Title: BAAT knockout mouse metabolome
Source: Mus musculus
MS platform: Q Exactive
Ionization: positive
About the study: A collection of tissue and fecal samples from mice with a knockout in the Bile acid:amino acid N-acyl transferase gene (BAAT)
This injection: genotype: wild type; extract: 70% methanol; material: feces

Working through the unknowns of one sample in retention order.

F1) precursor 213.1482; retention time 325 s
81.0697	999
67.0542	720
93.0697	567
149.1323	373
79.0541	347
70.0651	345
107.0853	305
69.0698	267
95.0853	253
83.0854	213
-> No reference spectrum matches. No formula scored well. Precursor loses CH2O2 + H2O to 149.1323. Small ions: 149.1323 C11H17+, 107.0853 C8H11+, 95.0853 C7H11+, 93.0697 C7H9+, 83.0854 C6H11+, 81.0697 C6H9+, 79.0541 C6H7+, 69.0698 C5H9+, 67.0542 C5H7+.

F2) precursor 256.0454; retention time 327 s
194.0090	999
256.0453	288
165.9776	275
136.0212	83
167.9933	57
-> Likely 2-[2-(1,3-benzothiazol-2-ylsulfanyl)ethoxy]ethanol, OCCOCCSc1nc2ccccc2s1 (C11H13NO2S2, [M+H]+). Likely class: Benzothiazoles.
Chance of each structure for C11H13NO2S2 [M+H]+: 2-[2-(1,3-benzothiazol-2-ylsulfanyl)ethoxy]ethanol, OCCOCCSc1nc2ccccc2s1 (79%); other (21%)
Peak formulas, by exact mass: 136.0212 C7H6NS+ (piece *c1nc2ccccc2s1); 165.9776 C7H4NS2+ (piece *Sc1nc2ccccc2s1); 167.9933 C7H6NS2+ (piece *Sc1nc2ccccc2s1); 194.0090 C9H8NS2+ (piece *CCSc1nc2ccccc2s1); 256.0453 precursor

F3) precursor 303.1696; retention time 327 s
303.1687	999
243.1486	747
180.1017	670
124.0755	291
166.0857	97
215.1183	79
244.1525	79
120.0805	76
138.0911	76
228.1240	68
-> Tentatively CCC1=C(C)C(=O)NC1=Cc1[nH]c(C)c(CCC(=O)O)c1C or a related isomer (C17H22N2O3, [M+H]+).
Chance of each structure for C17H22N2O3 [M+H]+: CCC1=C(C)C(=O)NC1=Cc1[nH]c(C)c(CCC(=O)O)c1C (36%); CCC1=C(CC)C(=Cc2[nH]cc(CCC(=O)O)c2C)NC1=O (3%); other (61%)
Peak formulas, by exact mass: 120.0805 C8H10N+; 124.0755 C7H10NO+; 138.0911 C8H12NO+; 166.0857 C9H12NO2+; 180.1017 C10H14NO2+; 215.1183 C13H15N2O+ (loss of C4H8O2); 243.1486 C15H19N2O+ (loss of C2H4O2); 303.1687 precursor

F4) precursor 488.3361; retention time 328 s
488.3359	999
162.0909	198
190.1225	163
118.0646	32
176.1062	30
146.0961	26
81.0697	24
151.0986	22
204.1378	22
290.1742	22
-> Tentative composition C29H46NO5+. The call may need more than this one scan.
Peak formulas, by exact mass: 81.0697 C6H9+; 151.0986 C9H13NO+•; 162.0909 C10H12NO+; 176.1062 C11H14NO+; 190.1225 C12H16NO+; 204.1378 C13H18NO+; 290.1742 C17H24NO3+; 488.3359 precursor

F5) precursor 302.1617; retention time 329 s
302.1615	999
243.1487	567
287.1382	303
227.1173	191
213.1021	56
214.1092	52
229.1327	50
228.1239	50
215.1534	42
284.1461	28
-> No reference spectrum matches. No formula scored well.

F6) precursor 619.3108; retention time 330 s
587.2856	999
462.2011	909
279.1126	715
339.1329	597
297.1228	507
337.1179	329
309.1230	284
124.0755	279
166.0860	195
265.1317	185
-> C34H43N4O7+; most likely C34H42N4O7 as [M+H]+. No structure assigned. Likely class: Tetrapyrroles and derivatives.
Chance of each structure for C34H42N4O7 [M+H]+: CCC1=C(C)C(Cc2[nH]c(C3c4[nH]c(CC5NC(=O)C(C)=C5CC)c(C)c4C(=O)C3C(=O)OC)c(CCC(=O)O)c2C)NC1=O (in silico) (13%); other (87%)
Peak formulas, by exact mass: 124.0755 C7H10NO+; 166.0860 C9H12NO2+; 279.1126 C17H15N2O2+; 297.1228 C17H17N2O3+; 309.1230 C18H17N2O3+; 337.1179 C19H17N2O4+; 339.1329 C19H19N2O4+; 462.2011 C26H28N3O5+; 587.2856 C33H39N4O6+ (loss of CH4O)

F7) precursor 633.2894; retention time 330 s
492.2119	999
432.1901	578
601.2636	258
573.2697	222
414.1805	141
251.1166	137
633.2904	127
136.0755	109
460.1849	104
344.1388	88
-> C34H41N4O8+; most likely C34H40N4O8 as [M+H]+. No structure assigned. Likely class: Tetrapyrroles and derivatives.
Chance of each structure for C34H40N4O8 [M+H]+: C=CC1=C(C)C(CC2=NC(=C3c4[nH]c(CC5NC(=O)C(C)=C5CCO)c(C)c4C(=O)C3C(=O)OC)C(CCC(=O)O)C2C)NC1=O (in silico) (15%); COC(=O)C1C(=O)c2c([nH]c(Cc3[nH]c(C=O)c(C)c3CCO)c2C)C1=C1N=C(CC2NC(=O)C(C)=C2C)C(C)C1CCC(=O)O (in silico) (3%); other (82%)
Peak formulas, by exact mass: 136.0755 C8H10NO+; 251.1166 C16H15N2O+; 344.1388 C21H18N3O2+; 414.1805 C25H24N3O3+; 432.1901 C25H26N3O4+; 460.1849 C26H26N3O5+; 492.2119 C27H30N3O6+; 573.2697 C32H37N4O6+ (loss of C2H4O2); 601.2636 C33H37N4O7+ (loss of CH4O); 633.2904 precursor

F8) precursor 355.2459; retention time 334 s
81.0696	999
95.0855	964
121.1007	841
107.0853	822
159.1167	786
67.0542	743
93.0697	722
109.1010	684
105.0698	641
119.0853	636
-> C18H36NaO5+; most likely C18H36O5 as [M+Na]+. No structure assigned. This ion alone may not settle the call.
Peak formulas, by exact mass: 67.0542 C5H7+; 81.0696 C6H9+; 93.0697 C7H9+; 95.0855 C7H11+; 105.0698 C8H9+; 107.0853 C8H11+; 109.1010 C8H13+; 119.0853 C9H11+; 121.1007 C9H13+; 159.1167 C12H15+

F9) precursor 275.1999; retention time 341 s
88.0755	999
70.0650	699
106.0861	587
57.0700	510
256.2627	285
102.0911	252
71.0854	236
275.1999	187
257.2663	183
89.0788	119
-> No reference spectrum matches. No formula scored well. Small ions: 71.0854 C5H11+, 70.0650 C4H8N+, 57.0700 C4H9+. Often a marker: 70.0650 (proline immonium); isomers are possible.

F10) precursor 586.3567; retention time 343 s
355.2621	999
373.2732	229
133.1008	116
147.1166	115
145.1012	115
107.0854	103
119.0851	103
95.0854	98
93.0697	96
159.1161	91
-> Ion formula C30H52NO10+; adduct and structure open. Some main peaks are unassigned, so the spectrum may be mixed.

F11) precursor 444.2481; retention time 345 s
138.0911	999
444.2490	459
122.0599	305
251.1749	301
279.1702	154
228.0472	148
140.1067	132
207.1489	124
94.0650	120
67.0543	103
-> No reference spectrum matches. Ranked ion formulas (unconfirmed): C24H34N3O5+ 0.65. If right, neutral C24H33N3O5, [M+H]+. Under C24H34N3O5+: fragments: 279.1702 C15H23N2O3+, 251.1749 C14H23N2O2+, 207.1489 C12H19N2O+, 140.1067 C8H14NO+, 138.0911 C8H12NO+, 122.0599 C7H8NO+, 94.0650 C6H8N+, 67.0543 C5H7+.

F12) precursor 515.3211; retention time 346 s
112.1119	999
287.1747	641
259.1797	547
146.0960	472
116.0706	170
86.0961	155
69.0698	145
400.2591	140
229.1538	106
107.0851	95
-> C28H43N4O5+; most likely C28H42N4O5 as [M+H]+. No structure assigned.
Peak formulas, by exact mass: 69.0698 C5H9+; 86.0961 C5H12N+; 107.0851 C8H11+; 112.1119 C7H14N+; 116.0706 C5H10NO2+; 146.0960 C10H12N+; 229.1538 C11H21N2O3+; 259.1797 C16H23N2O+; 287.1747 C17H23N2O2+; 400.2591 C23H34N3O3+

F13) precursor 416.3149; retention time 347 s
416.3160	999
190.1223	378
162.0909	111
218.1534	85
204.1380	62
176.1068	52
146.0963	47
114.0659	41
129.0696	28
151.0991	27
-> Tentative composition C26H42NO3+. This scan alone may not settle the call.
Peak formulas, by exact mass: 129.0696 C10H9+; 146.0963 C10H12N+; 162.0909 C10H12NO+; 176.1068 C11H14NO+; 190.1223 C12H16NO+; 204.1380 C13H18NO+; 218.1534 C14H20NO+; 416.3160 precursor

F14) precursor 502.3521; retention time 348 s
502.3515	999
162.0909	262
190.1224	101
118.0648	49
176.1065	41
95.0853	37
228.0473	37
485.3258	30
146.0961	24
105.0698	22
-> Ion formula C30H48NO5+; adduct and structure open. Likely class: Steroids and steroid derivatives. This scan alone may not settle the call.
Peak formulas, by exact mass: 95.0853 C7H11+; 105.0698 C8H9+; 118.0648 C8H8N+; 146.0961 C10H12N+; 162.0909 C10H12NO+; 176.1065 C11H14NO+; 190.1224 C12H16NO+; 485.3258 C30H45O5+ (loss of NH3); 502.3515 precursor

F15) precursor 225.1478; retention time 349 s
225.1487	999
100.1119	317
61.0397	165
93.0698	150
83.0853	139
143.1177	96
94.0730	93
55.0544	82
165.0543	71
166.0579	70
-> Tentative composition C13H21O3+. This scan alone may not settle the call.
